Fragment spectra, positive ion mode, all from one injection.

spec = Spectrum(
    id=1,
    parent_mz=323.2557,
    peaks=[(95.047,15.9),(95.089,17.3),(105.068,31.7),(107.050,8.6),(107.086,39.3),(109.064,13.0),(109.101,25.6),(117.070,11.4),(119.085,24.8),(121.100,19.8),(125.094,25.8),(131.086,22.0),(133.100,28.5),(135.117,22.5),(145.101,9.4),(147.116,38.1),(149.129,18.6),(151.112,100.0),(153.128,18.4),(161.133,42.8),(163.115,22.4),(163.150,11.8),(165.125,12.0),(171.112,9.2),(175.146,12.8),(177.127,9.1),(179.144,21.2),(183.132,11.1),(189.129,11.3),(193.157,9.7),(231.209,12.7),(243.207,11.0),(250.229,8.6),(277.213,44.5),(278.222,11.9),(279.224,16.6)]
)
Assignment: Neutral losses: C2H6O to 277.213. Assigned ions: 277.213 C18H29O2+, 151.112 C10H15O+. A weak lead: FA 18:3;O ethyl ester, C20H34O3, [M+H]+. Confidence 0.50. Retention time: 7.4 min.

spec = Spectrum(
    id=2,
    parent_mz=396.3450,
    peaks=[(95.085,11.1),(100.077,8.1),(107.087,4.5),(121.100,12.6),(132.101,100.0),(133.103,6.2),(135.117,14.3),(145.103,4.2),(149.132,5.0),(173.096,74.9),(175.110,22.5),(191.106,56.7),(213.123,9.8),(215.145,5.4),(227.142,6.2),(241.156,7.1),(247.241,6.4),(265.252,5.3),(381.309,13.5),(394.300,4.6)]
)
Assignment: C24H46NO3+; most likely C24H45NO3 as [M+H]+. No structure assigned. A better scan would help confirm this. Confidence 0.84. Retention time: 7.6 min.

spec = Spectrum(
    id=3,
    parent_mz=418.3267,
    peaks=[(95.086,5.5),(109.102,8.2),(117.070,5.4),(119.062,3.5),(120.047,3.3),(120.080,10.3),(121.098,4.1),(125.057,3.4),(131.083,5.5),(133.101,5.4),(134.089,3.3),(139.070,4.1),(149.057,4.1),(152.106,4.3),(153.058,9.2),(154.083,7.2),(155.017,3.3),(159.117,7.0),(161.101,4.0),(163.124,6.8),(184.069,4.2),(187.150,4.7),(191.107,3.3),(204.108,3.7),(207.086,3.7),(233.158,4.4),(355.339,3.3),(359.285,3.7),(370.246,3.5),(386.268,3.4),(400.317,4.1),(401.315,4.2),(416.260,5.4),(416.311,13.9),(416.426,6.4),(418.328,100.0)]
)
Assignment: Neutral losses: H2O to 400.317. Ion formula probably C26H44NO3+. A better scan would help confirm this. Retention time: 7.6 min.

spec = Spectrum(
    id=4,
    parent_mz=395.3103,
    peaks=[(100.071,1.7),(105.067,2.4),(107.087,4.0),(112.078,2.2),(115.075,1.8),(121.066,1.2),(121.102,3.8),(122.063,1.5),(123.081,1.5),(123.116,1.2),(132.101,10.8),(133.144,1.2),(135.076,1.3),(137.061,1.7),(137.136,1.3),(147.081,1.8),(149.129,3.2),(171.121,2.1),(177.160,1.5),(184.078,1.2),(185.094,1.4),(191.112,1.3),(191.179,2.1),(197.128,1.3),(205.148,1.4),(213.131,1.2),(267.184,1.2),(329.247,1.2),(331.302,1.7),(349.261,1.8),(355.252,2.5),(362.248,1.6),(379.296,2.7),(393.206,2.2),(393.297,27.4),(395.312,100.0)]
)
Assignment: By mass alone: 123.081 C8H11O+, 121.102 C9H13+. Retention time: 7.7 min.

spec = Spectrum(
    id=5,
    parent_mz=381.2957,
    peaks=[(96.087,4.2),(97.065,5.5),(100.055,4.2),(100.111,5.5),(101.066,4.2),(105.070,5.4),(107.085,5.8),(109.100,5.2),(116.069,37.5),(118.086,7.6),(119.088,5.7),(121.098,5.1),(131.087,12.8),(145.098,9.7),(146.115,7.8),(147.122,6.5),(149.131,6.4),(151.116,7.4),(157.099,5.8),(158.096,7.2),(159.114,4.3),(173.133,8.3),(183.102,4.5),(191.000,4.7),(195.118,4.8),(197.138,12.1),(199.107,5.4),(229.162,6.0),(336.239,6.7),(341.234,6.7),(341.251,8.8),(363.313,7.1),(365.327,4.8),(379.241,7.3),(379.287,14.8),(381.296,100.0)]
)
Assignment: Ion formula probably C21H42NaO4+. Another ion of the same compound would help confirm this. Retention time: 7.7 min.

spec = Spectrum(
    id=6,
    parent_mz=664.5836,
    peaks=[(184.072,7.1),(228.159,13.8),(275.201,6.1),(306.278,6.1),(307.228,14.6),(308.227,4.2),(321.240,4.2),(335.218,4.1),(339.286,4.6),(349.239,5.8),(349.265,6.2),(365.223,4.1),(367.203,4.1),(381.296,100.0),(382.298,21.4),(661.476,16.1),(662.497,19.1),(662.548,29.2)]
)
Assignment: Formula candidates: C41H78NO5+ (score 0.35, explains 65%). Retention time: 7.7 min.

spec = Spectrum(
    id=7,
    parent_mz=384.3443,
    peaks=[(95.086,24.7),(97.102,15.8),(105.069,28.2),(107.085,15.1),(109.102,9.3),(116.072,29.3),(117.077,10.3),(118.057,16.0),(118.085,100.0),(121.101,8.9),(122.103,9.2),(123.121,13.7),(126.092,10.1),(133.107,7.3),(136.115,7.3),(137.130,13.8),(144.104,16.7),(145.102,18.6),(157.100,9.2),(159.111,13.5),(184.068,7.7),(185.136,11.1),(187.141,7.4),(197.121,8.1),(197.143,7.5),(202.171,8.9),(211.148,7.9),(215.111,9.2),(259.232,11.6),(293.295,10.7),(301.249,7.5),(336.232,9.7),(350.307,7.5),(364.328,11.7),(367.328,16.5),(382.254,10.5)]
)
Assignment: Fragments: 145.102 C11H13+, 118.085 C5H12NO2+, 107.085 C8H11+, 105.069 C8H9+, 97.102 C7H13+, 95.086 C7H11+. Ion formula probably C23H46NO3+. Class: Carboxylic acids and derivatives. Confidence 0.80. Retention time: 7.8 min.
Structure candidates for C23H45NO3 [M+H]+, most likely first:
N-Stearoyl valine, CCCCCCCCCCCCCCCCCC(=O)NC(C(=O)O)C(C)C, p=0.17
2-(octadecanoylamino)pentanoic acid, CCCCCCCCCCCCCCCCCC(=O)NC(CCC)C(=O)O, p=0.07
none of these, p=0.76

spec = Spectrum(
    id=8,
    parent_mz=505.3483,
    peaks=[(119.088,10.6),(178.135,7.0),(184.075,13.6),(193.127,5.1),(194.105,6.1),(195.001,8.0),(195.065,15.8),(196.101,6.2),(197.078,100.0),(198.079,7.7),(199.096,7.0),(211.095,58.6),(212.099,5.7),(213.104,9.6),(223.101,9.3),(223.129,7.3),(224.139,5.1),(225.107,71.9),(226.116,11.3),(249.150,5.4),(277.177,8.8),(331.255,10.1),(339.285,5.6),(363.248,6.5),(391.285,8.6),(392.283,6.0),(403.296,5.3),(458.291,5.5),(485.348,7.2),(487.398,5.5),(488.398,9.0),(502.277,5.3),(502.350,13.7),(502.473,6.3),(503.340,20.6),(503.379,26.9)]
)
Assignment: Ion formula probably C28H50NaO6+. Another ion of the same compound would help confirm this. Confidence 0.51. Retention time: 7.8 min.

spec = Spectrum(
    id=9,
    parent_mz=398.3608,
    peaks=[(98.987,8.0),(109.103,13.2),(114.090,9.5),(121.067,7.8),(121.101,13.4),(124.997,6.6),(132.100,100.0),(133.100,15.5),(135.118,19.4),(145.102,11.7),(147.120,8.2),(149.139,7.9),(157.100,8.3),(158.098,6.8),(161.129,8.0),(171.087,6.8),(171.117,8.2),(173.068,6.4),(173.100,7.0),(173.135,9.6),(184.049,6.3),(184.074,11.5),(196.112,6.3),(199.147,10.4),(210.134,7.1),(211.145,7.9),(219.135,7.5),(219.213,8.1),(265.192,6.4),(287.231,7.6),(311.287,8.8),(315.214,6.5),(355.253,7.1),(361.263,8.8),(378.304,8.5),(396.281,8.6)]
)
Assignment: Ion formula probably C24H48NO3+. A better scan would help confirm this. Confidence 0.81. Retention time: 8.0 min.

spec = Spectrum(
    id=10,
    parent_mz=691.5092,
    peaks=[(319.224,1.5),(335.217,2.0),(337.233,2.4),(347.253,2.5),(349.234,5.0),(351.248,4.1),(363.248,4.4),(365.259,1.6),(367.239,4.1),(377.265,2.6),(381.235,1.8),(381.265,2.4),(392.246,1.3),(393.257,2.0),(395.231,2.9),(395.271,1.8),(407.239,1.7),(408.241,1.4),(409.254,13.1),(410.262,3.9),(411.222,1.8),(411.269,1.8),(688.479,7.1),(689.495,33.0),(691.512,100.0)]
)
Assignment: Ion formula probably C39H72NaO8+. A better scan would help confirm this. Retention time: 8.1 min.

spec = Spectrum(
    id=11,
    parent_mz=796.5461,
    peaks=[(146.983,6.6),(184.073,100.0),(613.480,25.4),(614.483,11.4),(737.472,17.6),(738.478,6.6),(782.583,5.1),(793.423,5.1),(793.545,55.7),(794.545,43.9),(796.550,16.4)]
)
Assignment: Neutral losses: C3H9N to 737.472. Ion formula probably C42H80NNaO9P+. Confidence 0.60. Retention time: 8.1 min.

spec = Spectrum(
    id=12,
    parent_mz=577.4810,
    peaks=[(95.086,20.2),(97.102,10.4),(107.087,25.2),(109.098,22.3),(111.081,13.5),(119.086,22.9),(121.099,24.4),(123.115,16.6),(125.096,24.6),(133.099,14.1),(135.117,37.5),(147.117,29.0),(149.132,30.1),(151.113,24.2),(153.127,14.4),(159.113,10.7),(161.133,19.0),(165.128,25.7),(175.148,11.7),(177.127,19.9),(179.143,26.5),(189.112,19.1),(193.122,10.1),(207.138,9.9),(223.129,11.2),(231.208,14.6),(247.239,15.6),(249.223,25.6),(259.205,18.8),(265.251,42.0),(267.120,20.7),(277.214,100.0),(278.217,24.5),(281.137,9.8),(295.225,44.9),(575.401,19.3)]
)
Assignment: Fragment formulas: 295.225 C18H31O3+, 277.214 C18H29O2+, 265.251 C18H33O+. Ion formula probably C36H65O5+. Confidence 0.63. Retention time: 8.3 min.

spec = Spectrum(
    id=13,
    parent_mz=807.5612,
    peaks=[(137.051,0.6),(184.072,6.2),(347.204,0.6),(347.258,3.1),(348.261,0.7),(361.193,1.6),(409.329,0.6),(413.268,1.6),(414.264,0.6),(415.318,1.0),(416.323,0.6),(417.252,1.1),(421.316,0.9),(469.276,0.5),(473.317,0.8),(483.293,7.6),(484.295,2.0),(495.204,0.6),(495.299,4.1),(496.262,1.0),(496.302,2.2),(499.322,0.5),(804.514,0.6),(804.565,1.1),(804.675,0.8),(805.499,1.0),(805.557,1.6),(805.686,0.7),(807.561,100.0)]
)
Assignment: Ion formula probably C45H80N2O8P+. Another ion of the same compound would help confirm this. Confidence 0.56. Retention time: 8.3 min.

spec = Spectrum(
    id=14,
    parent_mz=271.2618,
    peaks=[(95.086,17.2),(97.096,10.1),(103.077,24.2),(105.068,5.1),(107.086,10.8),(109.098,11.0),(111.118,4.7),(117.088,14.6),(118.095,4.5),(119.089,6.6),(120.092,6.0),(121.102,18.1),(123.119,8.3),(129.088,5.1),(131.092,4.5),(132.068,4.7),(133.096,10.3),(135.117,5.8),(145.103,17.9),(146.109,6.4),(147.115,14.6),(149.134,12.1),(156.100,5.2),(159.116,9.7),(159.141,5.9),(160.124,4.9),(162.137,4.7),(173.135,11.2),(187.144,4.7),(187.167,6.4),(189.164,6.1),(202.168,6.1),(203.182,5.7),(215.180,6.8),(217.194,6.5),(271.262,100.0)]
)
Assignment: Ion formula probably C17H35O2+. Retention time: 8.3 min.

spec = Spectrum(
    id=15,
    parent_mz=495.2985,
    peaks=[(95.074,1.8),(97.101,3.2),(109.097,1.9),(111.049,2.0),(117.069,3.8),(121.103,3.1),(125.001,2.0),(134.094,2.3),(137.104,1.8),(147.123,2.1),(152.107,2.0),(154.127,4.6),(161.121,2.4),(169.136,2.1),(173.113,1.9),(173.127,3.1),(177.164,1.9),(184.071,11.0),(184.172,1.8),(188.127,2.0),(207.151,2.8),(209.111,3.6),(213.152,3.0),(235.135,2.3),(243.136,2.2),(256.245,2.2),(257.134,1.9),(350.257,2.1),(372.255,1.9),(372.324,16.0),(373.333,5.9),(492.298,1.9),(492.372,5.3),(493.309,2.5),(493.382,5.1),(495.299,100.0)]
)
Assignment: By mass alone: 147.123 C5H15N4O+, 97.101 C7H13+. Retention time: 8.3 min.

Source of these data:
Source given for the study: animalia
Mass spectrometer: maXis
Preparation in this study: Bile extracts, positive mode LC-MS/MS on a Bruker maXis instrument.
Method: positive mode LC-MS/MS, maXis
Material: bile
Project: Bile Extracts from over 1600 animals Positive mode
Tags: Bile Acids, Animals, Bile Salts
